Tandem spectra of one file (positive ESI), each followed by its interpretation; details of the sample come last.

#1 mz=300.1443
81.0704 2 C6H9+
89.0602 6 C4H9O2+
93.0577 2 C6H7N+•
95.0861 2 C7H11+
106.0654 20 C7H8N+
240.2119 2
276.9685 2
282.1341 5 C14H20NO5+ loss of H2O
283.1750 2
300.1442 100 precursor
Identity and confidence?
Best ion formula, uncertain: C14H22NO6+. This scan alone may not settle the call. Estimated probability 0.80. Observed at 8.5 min.

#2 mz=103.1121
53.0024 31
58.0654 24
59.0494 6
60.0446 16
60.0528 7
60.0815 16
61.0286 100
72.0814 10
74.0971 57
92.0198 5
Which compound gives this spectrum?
Fragments with one fitting formula: 74.0971 C4H12N+, 72.0814 C4H10N+, 59.0494 C3H7O+, 58.0654 C3H8N+. Observed at 8.5 min.

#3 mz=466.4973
69.0705 9 C5H9+
71.0499 14 C4H7O+
71.0861 8 C5H11+
81.0704 11 C6H9+
95.0861 16 C7H11+
109.1015 7 C8H13+
200.2369 9 C13H30N+
211.2058 15 C14H27O+
267.2679 41
466.4980 100 precursor
What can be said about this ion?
C31H64NO+; most likely C31H64NO as [M]+. No structure assigned. Estimated probability 0.80. Observed at 8.5 min.
Possible structures for C31H64NO [M]+ (probability): CCCCCCCCCCCCCC(=O)CCCC[N+](C)(C)CCCCCCCCCCC (in silico) 17%; other 83%

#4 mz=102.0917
53.0030 23
58.0659 18 C3H8N+ loss of C2H4O
59.0499 100 C3H7O+ loss of C2H5N
60.0452 20 C2H6NO+ loss of C3H6
60.0532 7
61.0292 35
72.0814 6 C4H10N+ loss of CH2O
74.0971 47 C4H12N+ loss of CO
84.0893 6
102.0917 9 precursor
Annotation?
Best ion formula, uncertain: C5H12NO+. Estimated probability 0.90. Observed at 8.6 min.

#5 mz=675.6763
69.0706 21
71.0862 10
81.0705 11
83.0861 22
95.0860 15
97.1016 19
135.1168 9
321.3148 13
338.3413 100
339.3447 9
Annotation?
Composition C44H87N2O2+; not identified further. Observed at 8.6 min.

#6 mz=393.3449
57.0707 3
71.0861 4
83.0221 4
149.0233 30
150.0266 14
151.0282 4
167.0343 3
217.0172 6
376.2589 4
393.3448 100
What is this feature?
Fragments with one fitting formula: 149.0233 C8H5O3+, 71.0861 C5H11+. Possible markers: 149.0233 (phthalate). Observed at 8.6 min.

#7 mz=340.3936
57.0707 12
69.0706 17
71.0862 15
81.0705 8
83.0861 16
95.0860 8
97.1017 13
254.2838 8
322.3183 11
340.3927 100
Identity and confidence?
Best ion formula, uncertain: C23H50N+. This scan alone may not settle the call. Observed at 8.6 min.

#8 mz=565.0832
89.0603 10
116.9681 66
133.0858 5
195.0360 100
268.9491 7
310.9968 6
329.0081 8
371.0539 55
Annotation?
Fragments with one fitting formula: 133.0858 C6H13O3+, 89.0603 C4H9O2+. Observed at 8.6 min.

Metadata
Sample origin: Homo sapiens
Instrument: Q-Exactive MS
Study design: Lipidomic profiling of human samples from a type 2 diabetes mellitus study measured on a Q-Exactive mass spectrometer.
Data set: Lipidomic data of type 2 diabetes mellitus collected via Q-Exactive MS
Tags: metabolomics
Repository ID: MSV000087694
